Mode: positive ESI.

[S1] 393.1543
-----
m/z 157.101 intensidad 13 "C12H13+"
m/z 173.096 intensidad 13 "C12H13O+"
m/z 185.097 intensidad 17 "C13H13O+"
m/z 199.112 intensidad 12 "C14H15O+"
m/z 213.091 intensidad 13 "C14H13O2+"
m/z 213.126 intensidad 14
m/z 227.107 intensidad 19 "C15H15O2+"
m/z 227.144 intensidad 12 "C16H19O+"
m/z 229.123 intensidad 14 "C15H17O2+"
m/z 237.128 intensidad 13 "C17H17O+"
m/z 241.122 intensidad 20 "C16H17O2+"
m/z 243.138 intensidad 15 "C16H19O2+"
m/z 245.117 intensidad 14 "C15H17O3+"
m/z 255.101 intensidad 12 "C16H15O3+"
m/z 255.138 intensidad 14 "C17H19O2+"
m/z 269.118 intensidad 22 "C17H17O3+"
m/z 273.114 intensidad 16
m/z 283.134 intensidad 20 "C18H19O3+"
m/z 287.128 intensidad 26 "C17H19O4+"
m/z 297.112 intensidad 15 "C18H17O4+"
m/z 297.149 intensidad 17 "C19H21O3+"
m/z 301.144 intensidad 14 "C18H21O4+"
m/z 311.164 intensidad 12
m/z 315.124 intensidad 21 "C18H19O5+"
m/z 315.161 intensidad 16
m/z 325.145 intensidad 12
m/z 329.139 intensidad 25
m/z 329.174 intensidad 12
m/z 333.136 intensidad 14
m/z 343.118 intensidad 14 "C19H19O6+"
m/z 347.149 intensidad 20 "C19H23O6+"
m/z 347.187 intensidad 12
m/z 361.137 intensidad 23
m/z 375.141 intensidad 31
m/z 375.182 intensidad 23
m/z 393.154 intensidad 100 "C20H25O8+ precursor"
-----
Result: C20H25O8+; most likely C20H24O8 as [M+H]+. No structure assigned. Retention 5.7 min.

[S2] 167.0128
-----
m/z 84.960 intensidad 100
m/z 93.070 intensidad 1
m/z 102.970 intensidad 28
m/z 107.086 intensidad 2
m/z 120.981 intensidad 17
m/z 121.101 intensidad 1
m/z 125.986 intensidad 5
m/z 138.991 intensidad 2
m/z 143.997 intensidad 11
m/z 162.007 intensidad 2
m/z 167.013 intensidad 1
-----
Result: Likely inorganic or metal-containing ion. Retention 5.8 min.

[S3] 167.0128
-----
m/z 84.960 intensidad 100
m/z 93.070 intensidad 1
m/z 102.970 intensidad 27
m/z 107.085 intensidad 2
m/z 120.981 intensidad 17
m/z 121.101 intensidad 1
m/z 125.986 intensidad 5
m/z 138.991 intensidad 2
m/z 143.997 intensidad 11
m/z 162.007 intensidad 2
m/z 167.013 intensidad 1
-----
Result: Likely inorganic or metal-containing ion. Retention 6.0 min.

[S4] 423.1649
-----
m/z 111.044 intensidad 17 "C6H7O2+"
m/z 135.080 intensidad 16 "C9H11O+"
m/z 157.101 intensidad 17 "C12H13+"
m/z 173.096 intensidad 19 "C12H13O+"
m/z 185.096 intensidad 15 "C13H13O+"
m/z 189.091 intensidad 21 "C12H13O2+"
m/z 199.111 intensidad 19 "C14H15O+"
m/z 211.112 intensidad 17 "C15H15O+"
m/z 227.107 intensidad 15 "C15H15O2+"
m/z 229.123 intensidad 17
m/z 239.108 intensidad 22 "C16H15O2+"
m/z 241.123 intensidad 16 "C16H17O2+"
m/z 253.122 intensidad 17 "C17H17O2+"
m/z 257.117 intensidad 21 "C16H17O3+"
m/z 281.117 intensidad 17 "C18H17O3+"
m/z 281.154 intensidad 17 "C19H21O2+"
m/z 285.148 intensidad 21 "C18H21O3+"
m/z 299.128 intensidad 26 "C18H19O4+"
m/z 303.124 intensidad 17
m/z 313.109 intensidad 16
m/z 313.144 intensidad 15 "C19H21O4+"
m/z 317.139 intensidad 15 "C18H21O5+"
m/z 327.123 intensidad 15 "C19H19O5+"
m/z 327.160 intensidad 17 "C20H23O4+"
m/z 331.154 intensidad 16 "C19H23O5+"
m/z 341.139 intensidad 19 "C20H21O5+"
m/z 345.135 intensidad 33
m/z 359.148 intensidad 22 "C20H23O6+"
m/z 359.187 intensidad 16
m/z 363.146 intensidad 18
m/z 373.127 intensidad 16
m/z 377.160 intensidad 17 "C20H25O7+"
m/z 387.141 intensidad 15
m/z 391.144 intensidad 21
m/z 405.154 intensidad 24 "C21H25O8+"
m/z 423.163 intensidad 100 "C21H27O9+ precursor"
-----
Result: C21H27O9+; most likely C21H26O9 as [M+H]+. No structure assigned. Retention 5.9 min.

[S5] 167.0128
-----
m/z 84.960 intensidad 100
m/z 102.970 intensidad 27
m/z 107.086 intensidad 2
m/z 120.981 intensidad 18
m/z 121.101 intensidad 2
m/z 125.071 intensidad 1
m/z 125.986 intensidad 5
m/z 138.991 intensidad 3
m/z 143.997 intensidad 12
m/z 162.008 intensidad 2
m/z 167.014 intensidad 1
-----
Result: Likely inorganic or metal-containing ion. Retention 5.7 min.

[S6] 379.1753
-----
m/z 133.102 intensidad 25 "C10H13+"
m/z 145.101 intensidad 32 "C11H13+"
m/z 157.102 intensidad 26 "C12H13+"
m/z 171.116 intensidad 28 "C13H15+"
m/z 185.097 intensidad 28 "C13H13O+"
m/z 185.133 intensidad 30 "C14H17+"
m/z 199.112 intensidad 37 "C14H15O+"
m/z 209.133 intensidad 25 "C16H17+"
m/z 211.112 intensidad 29 "C15H15O+"
m/z 213.091 intensidad 31 "C14H13O2+"
m/z 213.128 intensidad 37 "C15H17O+"
m/z 227.107 intensidad 28 "C15H15O2+"
m/z 227.144 intensidad 31 "C16H19O+"
m/z 241.122 intensidad 44 "C16H17O2+"
m/z 245.118 intensidad 28 "C15H17O3+"
m/z 255.102 intensidad 34
m/z 255.138 intensidad 46 "C17H19O2+"
m/z 259.134 intensidad 34 "C16H19O3+"
m/z 269.119 intensidad 27
m/z 273.113 intensidad 26
m/z 273.149 intensidad 27 "C17H21O3+"
m/z 283.133 intensidad 53 "C18H19O3+"
m/z 287.128 intensidad 29 "C17H19O4+"
m/z 297.149 intensidad 38 "C19H21O3+"
m/z 301.108 intensidad 43 "C17H17O5+"
m/z 301.145 intensidad 53
m/z 315.124 intensidad 27
m/z 315.159 intensidad 57 "C19H23O4+"
m/z 319.158 intensidad 25
m/z 329.140 intensidad 27
m/z 333.170 intensidad 37 "C19H25O5+"
m/z 343.154 intensidad 58 "C20H23O5+"
m/z 347.115 intensidad 24
m/z 361.127 intensidad 36
m/z 361.166 intensidad 61
m/z 379.176 intensidad 100 "C20H27O7+ precursor"
-----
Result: C20H27O7+; most likely C20H26O7 as [M+H]+. No structure assigned. Retention 5.9 min.

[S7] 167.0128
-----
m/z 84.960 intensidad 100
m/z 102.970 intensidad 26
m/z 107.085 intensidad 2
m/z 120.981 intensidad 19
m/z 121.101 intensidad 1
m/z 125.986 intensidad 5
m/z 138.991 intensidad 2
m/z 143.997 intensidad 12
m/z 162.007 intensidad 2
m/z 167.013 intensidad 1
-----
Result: Likely inorganic or metal-containing ion. Retention 6.3 min.

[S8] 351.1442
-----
m/z 145.101 intensidad 19 "C11H13+"
m/z 157.101 intensidad 35 "C12H13+"
m/z 159.117 intensidad 19 "C12H15+"
m/z 171.117 intensidad 17 "C13H15+"
m/z 173.096 intensidad 21 "C12H13O+"
m/z 183.117 intensidad 19 "C14H15+"
m/z 187.112 intensidad 18 "C13H15O+"
m/z 189.091 intensidad 18 "C12H13O2+"
m/z 199.112 intensidad 21 "C14H15O+"
m/z 201.091 intensidad 18 "C13H13O2+"
m/z 203.107 intensidad 25 "C13H15O2+"
m/z 213.091 intensidad 32 "C14H13O2+"
m/z 213.128 intensidad 27 "C15H17O+"
m/z 217.122 intensidad 25 "C14H17O2+"
m/z 227.107 intensidad 37 "C15H15O2+"
m/z 227.143 intensidad 21 "C16H19O+"
m/z 229.123 intensidad 21 "C15H17O2+"
m/z 231.102 intensidad 25 "C14H15O3+"
m/z 231.138 intensidad 24 "C15H19O2+"
m/z 241.123 intensidad 25 "C16H17O2+"
m/z 245.117 intensidad 36 "C15H17O3+"
m/z 255.139 intensidad 26 "C17H19O2+"
m/z 259.133 intensidad 30 "C16H19O3+"
m/z 269.117 intensidad 19 "C17H17O3+"
m/z 273.113 intensidad 42 "C16H17O4+"
m/z 273.149 intensidad 27 "C17H21O3+"
m/z 287.129 intensidad 43 "C17H19O4+"
m/z 287.165 intensidad 29
m/z 291.125 intensidad 30
m/z 305.139 intensidad 38 "C17H21O5+"
m/z 315.123 intensidad 23 "C18H19O5+"
m/z 315.159 intensidad 37
m/z 319.120 intensidad 28
m/z 333.136 intensidad 49
m/z 333.167 intensidad 46
m/z 351.144 intensidad 100 "C18H23O7+ precursor"
-----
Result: C18H23O7+; most likely C18H22O7 as [M+H]+. No structure assigned. Retention 5.7 min.

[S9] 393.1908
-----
m/z 107.086 intensidad 44 "C8H11+"
m/z 135.081 intensidad 46 "C9H11O+"
m/z 157.101 intensidad 51 "C12H13+"
m/z 159.081 intensidad 52 "C11H11O+"
m/z 161.096 intensidad 48 "C11H13O+"
m/z 171.117 intensidad 48 "C13H15+"
m/z 185.096 intensidad 48 "C13H13O+"
m/z 211.112 intensidad 46 "C15H15O+"
m/z 225.128 intensidad 46 "C16H17O+"
m/z 227.108 intensidad 51 "C15H15O2+"
m/z 227.143 intensidad 46 "C16H19O+"
m/z 229.123 intensidad 44 "C15H17O2+"
m/z 231.102 intensidad 49 "C14H15O3+"
m/z 241.122 intensidad 59 "C16H17O2+"
m/z 255.139 intensidad 59 "C17H19O2+"
m/z 269.118 intensidad 49
m/z 269.154 intensidad 61 "C18H21O2+"
m/z 273.112 intensidad 60 "C16H17O4+"
m/z 283.133 intensidad 55 "C18H19O3+"
m/z 283.169 intensidad 49 "C19H23O2+"
m/z 287.131 intensidad 43
m/z 297.113 intensidad 43 "C18H17O4+"
m/z 297.149 intensidad 58 "C19H21O3+"
m/z 301.143 intensidad 57 "C18H21O4+"
m/z 311.163 intensidad 44 "C20H23O3+"
m/z 315.123 intensidad 75 "C18H19O5+"
m/z 315.159 intensidad 94 "C19H23O4+"
m/z 329.139 intensidad 44 "C19H21O5+"
m/z 329.175 intensidad 80 "C20H25O4+"
m/z 343.117 intensidad 43
m/z 347.187 intensidad 55
m/z 357.171 intensidad 49 "C21H25O5+"
m/z 361.129 intensidad 46
m/z 375.143 intensidad 59
m/z 375.183 intensidad 92
m/z 393.194 intensidad 100 "C21H29O7+ precursor"
-----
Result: C21H29O7+; most likely C21H28O7 as [M+H]+. No structure assigned. Retention 6.5 min.

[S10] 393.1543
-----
m/z 107.086 intensidad 13 "C8H11+"
m/z 109.065 intensidad 11 "C7H9O+"
m/z 119.086 intensidad 11 "C9H11+"
m/z 161.096 intensidad 13 "C11H13O+"
m/z 183.117 intensidad 14 "C14H15+"
m/z 187.112 intensidad 12 "C13H15O+"
m/z 195.117 intensidad 12 "C15H15+"
m/z 197.097 intensidad 12 "C14H13O+"
m/z 199.112 intensidad 12 "C14H15O+"
m/z 209.096 intensidad 11 "C15H13O+"
m/z 223.113 intensidad 11
m/z 227.107 intensidad 18 "C15H15O2+"
m/z 241.123 intensidad 22 "C16H17O2+"
m/z 255.102 intensidad 13 "C16H15O3+"
m/z 269.118 intensidad 19 "C17H17O3+"
m/z 269.153 intensidad 14 "C18H21O2+"
m/z 283.097 intensidad 11 "C17H15O4+"
m/z 283.134 intensidad 18 "C18H19O3+"
m/z 287.129 intensidad 16
m/z 297.113 intensidad 14 "C18H17O4+"
m/z 297.148 intensidad 17 "C19H21O3+"
m/z 301.144 intensidad 20 "C18H21O4+"
m/z 311.166 intensidad 13
m/z 315.123 intensidad 19 "C18H19O5+"
m/z 315.160 intensidad 14 "C19H23O4+"
m/z 329.138 intensidad 16 "C19H21O5+"
m/z 329.176 intensidad 12
m/z 333.135 intensidad 11
m/z 343.118 intensidad 13 "C19H19O6+"
m/z 347.148 intensidad 13
m/z 357.171 intensidad 18
m/z 361.135 intensidad 16
m/z 375.145 intensidad 20 "C20H23O7+"
m/z 375.187 intensidad 23
m/z 376.181 intensidad 11
m/z 393.152 intensidad 100 "C20H25O8+ precursor"
-----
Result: C20H25O8+; most likely C20H24O8 as [M+H]+. No structure assigned. Retention 5.9 min.

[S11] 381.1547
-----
m/z 157.101 intensidad 26 "C12H13+"
m/z 159.117 intensidad 19 "C12H15+"
m/z 169.101 intensidad 21 "C13H13+"
m/z 173.096 intensidad 21 "C12H13O+"
m/z 183.117 intensidad 19 "C14H15+"
m/z 187.112 intensidad 20 "C13H15O+"
m/z 201.091 intensidad 23 "C13H13O2+"
m/z 211.112 intensidad 23 "C15H15O+"
m/z 213.128 intensidad 25 "C15H17O+"
m/z 215.107 intensidad 32 "C14H15O2+"
m/z 217.123 intensidad 19 "C14H17O2+"
m/z 225.127 intensidad 19 "C16H17O+"
m/z 229.122 intensidad 36 "C15H17O2+"
m/z 231.138 intensidad 20 "C15H19O2+"
m/z 243.101 intensidad 29 "C15H15O3+"
m/z 243.137 intensidad 28 "C16H19O2+"
m/z 257.117 intensidad 29 "C16H17O3+"
m/z 257.154 intensidad 23 "C17H21O2+"
m/z 261.113 intensidad 26 "C15H17O4+"
m/z 271.132 intensidad 33 "C17H19O3+"
m/z 275.128 intensidad 35 "C16H19O4+"
m/z 285.112 intensidad 39 "C17H17O4+"
m/z 285.149 intensidad 32 "C18H21O3+"
m/z 289.144 intensidad 26 "C17H21O4+"
m/z 303.124 intensidad 32
m/z 303.159 intensidad 19 "C18H23O4+"
m/z 317.139 intensidad 31 "C18H21O5+"
m/z 317.177 intensidad 20
m/z 331.119 intensidad 27 "C18H19O6+"
m/z 335.150 intensidad 22
m/z 345.132 intensidad 29
m/z 345.171 intensidad 39
m/z 349.138 intensidad 75
m/z 363.139 intensidad 35
m/z 363.186 intensidad 33
m/z 381.153 intensidad 100 "C19H25O8+ precursor"
-----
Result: C19H25O8+; most likely C19H24O8 as [M+H]+. No structure assigned. Retention 6.1 min.

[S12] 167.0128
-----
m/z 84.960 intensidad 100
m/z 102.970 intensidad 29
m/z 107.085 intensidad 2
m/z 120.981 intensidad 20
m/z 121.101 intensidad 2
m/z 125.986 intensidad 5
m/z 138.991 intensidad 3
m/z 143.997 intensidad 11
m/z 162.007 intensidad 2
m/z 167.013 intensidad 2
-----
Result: Likely inorganic or metal-containing ion. Retention 6.2 min.

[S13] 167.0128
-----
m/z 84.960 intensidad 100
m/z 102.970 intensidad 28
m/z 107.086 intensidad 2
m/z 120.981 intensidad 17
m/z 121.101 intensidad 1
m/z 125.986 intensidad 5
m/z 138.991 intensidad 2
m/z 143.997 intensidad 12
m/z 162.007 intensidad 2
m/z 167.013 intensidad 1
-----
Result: Likely inorganic or metal-containing ion. Retention 6.4 min.

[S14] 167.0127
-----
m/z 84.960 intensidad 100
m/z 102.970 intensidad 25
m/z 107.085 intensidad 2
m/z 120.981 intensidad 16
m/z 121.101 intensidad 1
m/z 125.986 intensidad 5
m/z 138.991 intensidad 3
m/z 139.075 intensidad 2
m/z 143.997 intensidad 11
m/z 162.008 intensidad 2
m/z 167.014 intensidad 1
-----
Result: Likely inorganic or metal-containing ion. Retention 6.1 min.

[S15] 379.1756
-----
m/z 119.085 intensidad 30 "C9H11+"
m/z 157.101 intensidad 59 "C12H13+"
m/z 171.117 intensidad 30 "C13H15+"
m/z 173.096 intensidad 39 "C12H13O+"
m/z 185.096 intensidad 41 "C13H13O+"
m/z 199.112 intensidad 36 "C14H15O+"
m/z 203.107 intensidad 31 "C13H15O2+"
m/z 211.112 intensidad 38 "C15H15O+"
m/z 213.091 intensidad 40 "C14H13O2+"
m/z 215.107 intensidad 29 "C14H15O2+"
m/z 227.106 intensidad 55 "C15H15O2+"
m/z 227.144 intensidad 36 "C16H19O+"
m/z 241.123 intensidad 50 "C16H17O2+"
m/z 245.117 intensidad 28 "C15H17O3+"
m/z 255.138 intensidad 67 "C17H19O2+"
m/z 259.134 intensidad 39 "C16H19O3+"
m/z 269.118 intensidad 35 "C17H17O3+"
m/z 269.154 intensidad 31 "C18H21O2+"
m/z 273.113 intensidad 47 "C16H17O4+"
m/z 273.148 intensidad 55 "C17H21O3+"
m/z 283.134 intensidad 49 "C18H19O3+"
m/z 287.129 intensidad 57 "C17H19O4+"
m/z 287.164 intensidad 33 "C18H23O3+"
m/z 297.149 intensidad 42 "C19H21O3+"
m/z 301.108 intensidad 45
m/z 301.144 intensidad 63 "C18H21O4+"
m/z 315.124 intensidad 38
m/z 315.160 intensidad 66 "C19H23O4+"
m/z 319.118 intensidad 31 "C17H19O6+"
m/z 319.155 intensidad 41 "C18H23O5+"
m/z 329.139 intensidad 34 "C19H21O5+"
m/z 333.170 intensidad 50 "C19H25O5+"
m/z 343.155 intensidad 70 "C20H23O5+"
m/z 361.128 intensidad 42
m/z 361.167 intensidad 74
m/z 379.177 intensidad 100 "C20H27O7+ precursor"
-----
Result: C20H27O7+; most likely C20H26O7 as [M+H]+. No structure assigned. Retention 5.8 min.

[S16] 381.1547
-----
m/z 95.049 intensidad 20 "C6H7O+"
m/z 119.085 intensidad 22 "C9H11+"
m/z 169.101 intensidad 21 "C13H13+"
m/z 173.096 intensidad 24 "C12H13O+"
m/z 185.096 intensidad 24 "C13H13O+"
m/z 201.092 intensidad 21 "C13H13O2+"
m/z 211.112 intensidad 24 "C15H15O+"
m/z 215.107 intensidad 26 "C14H15O2+"
m/z 217.122 intensidad 21 "C14H17O2+"
m/z 225.128 intensidad 19 "C16H17O+"
m/z 229.123 intensidad 24 "C15H17O2+"
m/z 243.102 intensidad 30 "C15H15O3+"
m/z 243.138 intensidad 21 "C16H19O2+"
m/z 257.117 intensidad 32 "C16H17O3+"
m/z 257.154 intensidad 21 "C17H21O2+"
m/z 261.112 intensidad 23 "C15H17O4+"
m/z 271.134 intensidad 24 "C17H19O3+"
m/z 275.128 intensidad 34 "C16H19O4+"
m/z 285.112 intensidad 27 "C17H17O4+"
m/z 285.148 intensidad 33 "C18H21O3+"
m/z 289.144 intensidad 25 "C17H21O4+"
m/z 299.129 intensidad 25 "C18H19O4+"
m/z 303.124 intensidad 28 "C17H19O5+"
m/z 303.159 intensidad 24 "C18H23O4+"
m/z 317.139 intensidad 40 "C18H21O5+"
m/z 317.176 intensidad 27
m/z 321.134 intensidad 22 "C17H21O6+"
m/z 331.119 intensidad 20
m/z 331.154 intensidad 19
m/z 335.151 intensidad 30
m/z 345.133 intensidad 28 "C19H21O6+"
m/z 345.169 intensidad 27
m/z 349.130 intensidad 26
m/z 363.139 intensidad 48
m/z 363.187 intensidad 32
m/z 381.153 intensidad 100 "C19H25O8+ precursor"
-----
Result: C19H25O8+; most likely C19H24O8 as [M+H]+. No structure assigned. Retention 5.9 min.

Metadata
Source given for the study: environmental samples
Instrument: Q Exactive
Preparation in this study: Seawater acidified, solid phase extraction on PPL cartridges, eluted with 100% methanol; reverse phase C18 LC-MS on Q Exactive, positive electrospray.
Extract: solid phase extraction (PPL), methanol
Material: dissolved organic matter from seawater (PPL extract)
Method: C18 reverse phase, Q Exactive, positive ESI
Study: Lab ETNP 2017 and 2018
Tags: DOM, marine metabolomes
